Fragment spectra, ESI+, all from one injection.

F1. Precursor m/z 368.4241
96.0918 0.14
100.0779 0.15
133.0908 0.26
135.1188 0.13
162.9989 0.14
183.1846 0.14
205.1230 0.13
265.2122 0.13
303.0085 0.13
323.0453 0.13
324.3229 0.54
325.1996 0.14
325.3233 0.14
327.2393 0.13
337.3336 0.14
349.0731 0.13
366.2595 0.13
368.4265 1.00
Ion formula probably C25H54N+. This scan alone may not settle the call. Much of the strong signal is not assigned to this ion. tR 11.8 min.

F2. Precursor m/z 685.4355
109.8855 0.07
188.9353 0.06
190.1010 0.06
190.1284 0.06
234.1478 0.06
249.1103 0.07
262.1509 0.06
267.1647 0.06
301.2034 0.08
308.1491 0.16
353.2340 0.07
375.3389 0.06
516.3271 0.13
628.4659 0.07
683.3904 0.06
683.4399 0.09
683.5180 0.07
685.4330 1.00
Composition C42H63NaO4P+; not identified further. This ion alone may not settle the call. tR 10.5 min.

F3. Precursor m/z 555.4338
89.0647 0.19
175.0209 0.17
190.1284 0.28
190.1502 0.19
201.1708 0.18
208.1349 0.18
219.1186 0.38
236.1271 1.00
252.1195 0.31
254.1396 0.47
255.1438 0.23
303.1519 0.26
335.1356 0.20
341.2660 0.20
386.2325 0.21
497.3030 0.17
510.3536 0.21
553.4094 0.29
Ion formula probably C31H59N2O6+. This ion alone may not settle the call. tR 9.9 min.

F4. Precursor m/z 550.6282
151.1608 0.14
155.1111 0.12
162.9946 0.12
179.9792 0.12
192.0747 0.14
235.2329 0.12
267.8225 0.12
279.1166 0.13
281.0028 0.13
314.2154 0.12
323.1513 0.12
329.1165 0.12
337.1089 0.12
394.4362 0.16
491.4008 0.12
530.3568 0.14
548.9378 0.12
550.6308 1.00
Ion formula probably C38H80N+. Much of the strong signal is not assigned to this ion. tR 12.2 min.

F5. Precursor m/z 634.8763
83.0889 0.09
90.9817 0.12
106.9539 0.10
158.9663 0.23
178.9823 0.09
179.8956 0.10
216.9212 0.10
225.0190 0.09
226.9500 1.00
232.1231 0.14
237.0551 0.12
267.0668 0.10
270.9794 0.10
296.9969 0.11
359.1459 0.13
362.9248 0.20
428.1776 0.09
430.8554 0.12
Reads as inorganic or metal-containing ion. This scan alone may not settle the call. tR 13.2 min.

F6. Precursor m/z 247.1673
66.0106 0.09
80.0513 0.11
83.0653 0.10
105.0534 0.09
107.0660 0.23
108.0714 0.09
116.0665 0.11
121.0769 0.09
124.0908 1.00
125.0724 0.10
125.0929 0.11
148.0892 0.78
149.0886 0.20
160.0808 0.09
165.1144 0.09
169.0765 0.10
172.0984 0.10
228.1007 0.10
Ion formula probably C12H19N6+. This scan alone may not settle the call. Much of the strong signal is not assigned to this ion. tR 13.3 min.

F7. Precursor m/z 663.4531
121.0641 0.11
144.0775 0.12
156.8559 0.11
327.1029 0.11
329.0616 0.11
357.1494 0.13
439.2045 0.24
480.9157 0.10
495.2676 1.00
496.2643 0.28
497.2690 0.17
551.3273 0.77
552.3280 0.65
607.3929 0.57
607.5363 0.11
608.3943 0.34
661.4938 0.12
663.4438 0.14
[M+H]+ of C42H63O4P; probably Tris(2,4-di-tert-butylphenyl)phosphate, CC(C)(C)c1ccc(OP(=O)(Oc2ccc(C(C)(C)C)cc2C(C)(C)C)Oc2ccc(C(C)(C)C)cc2C(C)(C)C)c(C(C)(C)C)c1 or a near isomer. Class: Organic phosphoric acids and derivatives. tR 10.6 min.
Assigned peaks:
  m/z 607.3929 C38H56O4P+ (C4H8 lost)
  m/z 551.3273 C34H48O4P+ (C8H16 lost)
  m/z 495.2676 C30H40O4P+ (C12H24 lost)
  m/z 439.2045 C26H32O4P+
  m/z 121.0641 C8H9O+
Structure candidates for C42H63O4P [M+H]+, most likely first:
  43% Tris(2,4-di-tert-butylphenyl)phosphate, CC(C)(C)c1ccc(OP(=O)(Oc2ccc(C(C)(C)C)cc2C(C)(C)C)Oc2ccc(C(C)(C)C)cc2C(C)(C)C)c(C(C)(C)C)c1
  5% tris(2,6-ditert-butylphenyl) phosphate, CC(C)(C)c1cccc(C(C)(C)C)c1OP(=O)(Oc1c(C(C)(C)C)cccc1C(C)(C)C)Oc1c(C(C)(C)C)cccc1C(C)(C)C
  52% other

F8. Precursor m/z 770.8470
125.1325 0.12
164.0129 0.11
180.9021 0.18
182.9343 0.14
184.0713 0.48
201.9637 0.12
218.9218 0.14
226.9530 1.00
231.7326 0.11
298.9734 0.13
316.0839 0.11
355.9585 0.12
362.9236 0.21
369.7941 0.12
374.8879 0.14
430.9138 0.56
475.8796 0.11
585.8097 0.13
Likely salt cluster ion: C11H7O18F6Na10+. This scan alone may not settle the call. tR 13.2 min.

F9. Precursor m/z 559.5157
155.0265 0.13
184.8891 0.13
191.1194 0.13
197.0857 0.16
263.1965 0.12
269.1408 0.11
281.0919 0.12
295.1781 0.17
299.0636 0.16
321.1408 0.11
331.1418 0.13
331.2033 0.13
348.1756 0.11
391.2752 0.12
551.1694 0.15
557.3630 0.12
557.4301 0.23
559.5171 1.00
Ion formula probably C34H68N2NaO2+. This ion alone may not settle the call. Much of the strong signal is not assigned to this ion. tR 10.9 min.

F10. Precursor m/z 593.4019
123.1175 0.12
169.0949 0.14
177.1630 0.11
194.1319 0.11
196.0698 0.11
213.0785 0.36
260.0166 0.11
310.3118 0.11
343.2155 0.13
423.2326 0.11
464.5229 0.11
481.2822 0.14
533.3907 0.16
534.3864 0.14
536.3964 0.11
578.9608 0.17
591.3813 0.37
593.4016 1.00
Ion formula probably C32H58NaO8+. This scan alone may not settle the call. tR 10.3 min.

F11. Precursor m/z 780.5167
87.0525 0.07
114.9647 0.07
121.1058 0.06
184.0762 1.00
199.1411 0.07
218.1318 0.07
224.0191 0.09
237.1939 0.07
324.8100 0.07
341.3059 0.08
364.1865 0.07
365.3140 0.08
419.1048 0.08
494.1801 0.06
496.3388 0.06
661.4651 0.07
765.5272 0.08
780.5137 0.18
Likely the lipid PS O-37:6 (C43H74NO9P, [M+H]+). tR 9.4 min.
Assigned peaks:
  m/z 780.5137 C43H75NO9P+ precursor
  m/z 496.3388 C24H51NO7P+
  m/z 364.1865 C16H31NO6P+
  m/z 341.3059 C21H41O3+
  m/z 224.0191 C9H6NO6+

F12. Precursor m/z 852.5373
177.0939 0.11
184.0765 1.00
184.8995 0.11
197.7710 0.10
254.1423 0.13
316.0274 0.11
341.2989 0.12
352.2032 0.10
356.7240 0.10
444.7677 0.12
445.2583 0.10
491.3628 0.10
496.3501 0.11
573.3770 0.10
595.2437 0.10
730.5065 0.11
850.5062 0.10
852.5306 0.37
Ion formula probably C46H79NO11P+. tR 9.5 min.
Assigned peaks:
  m/z 852.5306 C46H79NO11P+ precursor
  m/z 491.3628 C30H52O3P+
  m/z 352.2032 C19H31NO3P+

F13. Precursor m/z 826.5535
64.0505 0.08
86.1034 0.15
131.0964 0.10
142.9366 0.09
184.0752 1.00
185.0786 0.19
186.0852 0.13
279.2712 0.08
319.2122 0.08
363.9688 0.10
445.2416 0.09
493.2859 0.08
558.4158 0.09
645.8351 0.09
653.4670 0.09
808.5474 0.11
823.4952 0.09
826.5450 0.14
Ion formula probably C45H81NO10P+. This scan alone may not settle the call. tR 9.4 min.
Assigned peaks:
  m/z 808.5474 C45H79NO9P+ (H2O lost)
  m/z 319.2122 C16H31O6+

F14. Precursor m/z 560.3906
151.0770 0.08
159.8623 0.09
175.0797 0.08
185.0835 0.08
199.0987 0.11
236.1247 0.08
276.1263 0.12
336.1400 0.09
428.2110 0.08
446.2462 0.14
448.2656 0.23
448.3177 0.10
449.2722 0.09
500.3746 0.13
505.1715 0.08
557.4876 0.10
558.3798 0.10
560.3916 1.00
Ion formula probably C31H55NNaO6+. This scan alone may not settle the call. tR 9.8 min.

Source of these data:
Organism or sample type: Mus musculus
Mass spectrometer: maXis
Preparation in this study: Tissue and swab extracts in ethanol-water (9:1) or methanol-water (1:1) with sulfa drug internal standards; reverse phase C18 LC-MS, ESI positive, maXis impact HD QTOF.
Study design: Metabolomes of organs from germ-free and specific pathogen free female mice were profiled to see how the microbiota shapes the chemistry of many body sites. Tissues were extracted with ethanol-water or methanol-water, with blanks and pooled mixes included.
Method: extraction ethanol-water (9:1); C18 positive ESI
Extract: ethanol-water (9:1)
Sex: female
Genotype: specific pathogen free
Health: healthy
Project: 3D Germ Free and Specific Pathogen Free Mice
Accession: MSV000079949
